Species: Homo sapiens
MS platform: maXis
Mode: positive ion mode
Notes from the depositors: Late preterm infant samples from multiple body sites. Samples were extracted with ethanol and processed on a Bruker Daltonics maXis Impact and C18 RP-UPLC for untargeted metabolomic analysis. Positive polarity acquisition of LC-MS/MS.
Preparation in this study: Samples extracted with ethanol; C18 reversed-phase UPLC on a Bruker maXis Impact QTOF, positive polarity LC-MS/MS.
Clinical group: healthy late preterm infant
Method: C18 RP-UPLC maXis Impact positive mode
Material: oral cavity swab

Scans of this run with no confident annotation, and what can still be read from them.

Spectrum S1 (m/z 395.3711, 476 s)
strong (>30%): 81.072 105.072 [C8H9+] 133.103 [C10H13+] 145.103 [C11H13+] 147.118 [C11H15+] 159.119 [C12H15+] 395.371 [C29H47+ (precursor)]
medium (5-30%): 69.070 [C5H9+] 91.055 [C7H7+] 93.071 [C7H9+] 95.086 [C7H11+] 97.102 [C7H13+] 107.087 [C8H11+] 109.102 [C8H13+] 111.118 [C8H15+] 117.071 [C9H9+] 119.087 [C9H11+] 121.103 [C9H13+] 123.117 [C9H15+] 131.087 [C10H11+] 135.119 [C10H15+] 137.133 [C10H17+] 143.087 [C11H11+] 148.122 149.134 [C11H17+] 157.103 [C12H13+] 160.122 161.134 [C12H17+] 171.119 173.134 [C13H17+] 185.136 187.150 [C14H19+] 199.150 [C15H19+] 213.166 [C16H21+] 241.197 [C18H25+] 255.213 [C19H27+]
-> Ion C29H47+, likely [M+H-2H2O]+ of C29H50O2; structure open. Likely class: Steroids and steroid derivatives.

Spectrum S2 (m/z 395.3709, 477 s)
strong (>30%): 95.087 [C7H11+] 131.087 [C10H11+] 133.103 [C10H13+] 145.103 [C11H13+] 147.119 159.119 [C12H15+] 173.134 [C13H17+] 395.372 [C29H47+ (precursor)]
medium (5-30%): 81.071 [C6H9+] 91.056 [C7H7+] 93.072 97.103 [C7H13+] 105.072 [C8H9+] 107.087 [C8H11+] 109.103 [C8H13+] 111.119 117.072 [C9H9+] 119.088 121.102 [C9H13+] 123.118 [C9H15+] 135.118 [C10H15+] 143.088 146.105 148.121 151.150 [C11H19+] 157.103 160.122 161.135 185.134 [C14H17+] 187.152 189.166 [C14H21+] 199.151 213.165 [C16H21+] 241.195 [C18H25+] 255.212 [C19H27+] 337.107
-> Ion C29H47+, likely [M+H-2H2O]+ of C29H50O2; structure open. Likely class: Steroids and steroid derivatives.

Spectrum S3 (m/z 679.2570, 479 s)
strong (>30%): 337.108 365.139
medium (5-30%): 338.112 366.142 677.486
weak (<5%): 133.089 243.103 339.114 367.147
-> Ranked ion formulas (unconfirmed): C33H43O15+ 0.30.

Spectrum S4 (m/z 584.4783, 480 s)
strong (>30%): 89.060 [C4H9O2+] 133.088 [C6H13O3+] 177.115 371.231 [C16H35O9+]
medium (5-30%): 113.134 [C8H17+] 131.069 [C6H11O3+] 149.058 239.147 [C10H23O6+] 267.161 [C15H23O4+] 270.316 [C18H40N+] 327.205 [C14H31O8+] 333.278 337.106 372.244 411.365 558.023 567.457 568.447 [C29H62NO9+] 581.402 582.358 584.482
-> Best ion formula, uncertain: C30H66NO9+. A better scan would help confirm this.

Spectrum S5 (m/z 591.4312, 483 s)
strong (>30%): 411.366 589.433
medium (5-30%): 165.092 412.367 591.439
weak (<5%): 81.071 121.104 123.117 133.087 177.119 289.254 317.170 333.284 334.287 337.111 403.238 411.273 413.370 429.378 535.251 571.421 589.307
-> Best ion formula, uncertain: C35H59O7+. A better scan would help confirm this.

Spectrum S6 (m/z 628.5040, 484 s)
strong (>30%): 89.061 [C4H9O2+] 133.088 [C6H13O3+] 177.114 [C8H17O4+]
medium (5-30%): 71.086 [C5H11+] 85.102 [C6H13+] 117.094 134.090 141.166 163.077 [C10H11O2+] 178.118 197.227 [C14H29+] 221.141 265.167 [C12H25O6+] 285.279 [C18H37O2+] 325.199 327.204 [C14H31O8+] 329.310 337.106 365.133 415.258 [C18H39O10+] 611.478 [C32H67O10+] 612.478 625.052 628.508
weak (<5%): 87.044 99.119 109.103 [C8H13+] 149.060 [C9H9O2+] 155.180 175.099 239.150 [C10H23O6+] 283.180 286.287 309.196 567.442 [C30H63O9+] 626.033
-> Best ion formula, uncertain: C32H70NO10+. A better scan would help confirm this.
Ranked candidates for C32H66O10 [M+NH4]+: CCCCCCCCCCCCCCOCCOCCOCCOCCOCCOCCOCCOCCOCCO: 30% | CCCCCCCCOCCOCCOCCOCCOCCOCCOCCOCCOCCOCCCCCC: 4% | CCCCCCCOCCOCCOCCOCCOCCOCCOCCOCCOCCOCCCCCCC: 3% | not listed: 63%

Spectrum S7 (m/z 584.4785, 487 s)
strong (>30%): 89.061 [C4H9O2+] 117.090 [C6H13O2+] 133.086 [C6H13O3+] 365.138 463.210 582.299
medium (5-30%): 105.033 [C7H5O+] 177.114 [C8H17O4+] 267.161 [C15H23O4+] 337.106 567.450 [C30H63O9+] 581.422
-> Best ion formula, uncertain: C30H66NO9+. A better scan would help confirm this.
Ranked candidates for C30H62O9 [M+NH4]+: CCCCCCCCCCCCCCOCCOCCOCCOCCOCCOCCOCCOCCO: 36% | not listed: 64%

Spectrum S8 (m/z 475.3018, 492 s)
strong (>30%): 251.049 307.113 [C16H20O4P+] 363.175 [C20H28O4P+]
medium (5-30%): 252.053 308.115 364.176 419.238 [C24H36O4P+]
weak (<5%): 109.102 113.025 121.102 147.119 253.052 269.067 309.122 365.180 472.361 473.346 473.373 475.303 [C28H44O4P+ (precursor)]
-> Ion C28H44O4P+, likely [M+H]+ of C28H43O4P; structure open. Likely class: Organic phosphoric acids and derivatives.
Ranked candidates for C28H43O4P [M+H]+: bis(2,4-ditert-butylphenyl) hydrogen phosphate, CC(C)(C)c1ccc(OP(=O)(O)Oc2ccc(C(C)(C)C)cc2C(C)(C)C)c(C(C)(C)C)c1: 30% | bis(2,6-ditert-butylphenyl) hydrogen phosphate, CC(C)(C)c1cccc(C(C)(C)C)c1OP(=O)(O)Oc1c(C(C)(C)C)cccc1C(C)(C)C: 7% | CC(C)(C)CC(C)(C)c1ccc(OP(=O)(O)Oc2ccc(C(C)(C)CC(C)(C)C)cc2)cc1: 4% | bis(3,5-ditert-butylphenyl) hydrogen phosphate, CC(C)(C)c1cc(OP(=O)(O)Oc2cc(C(C)(C)C)cc(C(C)(C)C)c2)cc(C(C)(C)C)c1: 3% | not listed: 56%

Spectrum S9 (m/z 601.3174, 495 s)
strong (>30%): 315.100 601.316 [C28H51NaO10P+ (precursor)]
medium (5-30%): 179.070 259.036 471.178 [C20H33NaO9P+] 499.247 527.241 [C24H41NaO9P+] 545.252 [C24H43NaO10P+]
weak (<5%): 159.019 177.030 180.074 197.080 213.031 215.047 241.026 260.040 287.105 316.102 365.138 369.111 371.126 397.106 415.118 427.189 443.184 [C19H33NaO8P+] 445.199 472.182 489.190 500.253 501.262 502.265 528.245 529.248 546.258 547.255 599.448
-> Ion C28H51NaO10P+, likely [M+Na]+ of C28H51O10P; structure open. A better scan would help confirm this.

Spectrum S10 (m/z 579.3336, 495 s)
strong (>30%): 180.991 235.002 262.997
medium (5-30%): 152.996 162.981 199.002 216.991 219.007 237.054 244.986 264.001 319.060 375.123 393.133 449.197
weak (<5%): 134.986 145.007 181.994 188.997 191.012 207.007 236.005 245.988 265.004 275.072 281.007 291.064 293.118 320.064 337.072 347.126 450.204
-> Best ion formula, uncertain: C28H52O10P+. A better scan would help confirm this.

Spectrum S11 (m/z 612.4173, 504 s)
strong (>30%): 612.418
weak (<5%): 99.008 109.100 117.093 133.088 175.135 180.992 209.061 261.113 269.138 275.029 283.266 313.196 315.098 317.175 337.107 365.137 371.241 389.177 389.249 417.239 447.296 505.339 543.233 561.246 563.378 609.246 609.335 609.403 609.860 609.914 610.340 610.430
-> Small ions: 117.093 C6H13O2+, 99.008 C4H3O3+.

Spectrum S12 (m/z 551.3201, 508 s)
strong (>30%): 551.323 [C28H48NaO9+ (precursor)]
medium (5-30%): 337.107 338.108 449.253 451.269 477.250 [C24H38NaO8+]
weak (<5%): 81.073 89.061 [C4H9O2+] 133.092 365.135 450.262 478.255 495.263 [C24H40NaO9+] 496.264 549.303 549.376
-> Best ion formula, uncertain: C28H48NaO9+. This ion alone may not settle the call.

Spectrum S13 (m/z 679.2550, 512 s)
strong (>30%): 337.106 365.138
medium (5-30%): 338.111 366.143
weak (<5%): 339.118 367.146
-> Ranked ion formulas (unconfirmed): C40H39O10+ 0.15.

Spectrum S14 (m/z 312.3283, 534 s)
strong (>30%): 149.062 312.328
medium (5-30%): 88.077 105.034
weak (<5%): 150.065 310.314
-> The ion is C20H42NO+. A better scan would help confirm this.

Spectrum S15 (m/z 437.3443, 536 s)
strong (>30%): 437.344 [C30H45O2+ (precursor)]
weak (<5%): 95.086 [C7H11+] 107.088 [C8H11+] 109.102 [C8H13+] 121.102 [C9H13+] 123.119 [C9H15+] 135.117 [C10H15+] 137.098 [C9H13O+] 137.137 145.103 [C11H13+] 149.098 [C10H13O+] 149.135 163.078 [C10H11O2+] 163.111 [C11H15O+] 163.152 173.134 [C13H17+] 177.166 [C13H21+] 199.149 [C15H19+] 205.200 213.130 [C15H17O+] 215.144 [C15H19O+] 215.184 227.145 [C16H19O+] 233.191 [C16H25O+] 235.175 243.215 287.243 327.271 [C23H35O+] 419.337 420.339 421.347 423.367 435.320
-> Ion C30H45O2+, likely [M+H]+ of C30H44O2; structure open. Likely class: Prenol lipids.
Ranked candidates for C30H44O2 [M+H]+: CC1CCC2(C)CCC3(C)C(=CC(=O)C4C5(C)C=CC(=O)C(C)(C)C5CCC43C)C2C1C (in silico): 7% | CC1(C)CCC2(C)CCC3(C)C(=CC(=O)C4C5(C)C=CC(=O)C(C)(C)C5CCC43C)C2C1 (in silico): 5% | not listed: 88%

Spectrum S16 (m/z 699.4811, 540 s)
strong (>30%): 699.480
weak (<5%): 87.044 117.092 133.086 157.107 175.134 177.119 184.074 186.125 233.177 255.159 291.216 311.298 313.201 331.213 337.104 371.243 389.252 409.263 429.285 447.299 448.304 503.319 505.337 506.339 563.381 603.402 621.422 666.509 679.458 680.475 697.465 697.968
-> Ranked ion formulas (unconfirmed): C35H72O11P+ 0.10. Small ions: 87.044 C4H7O2+.
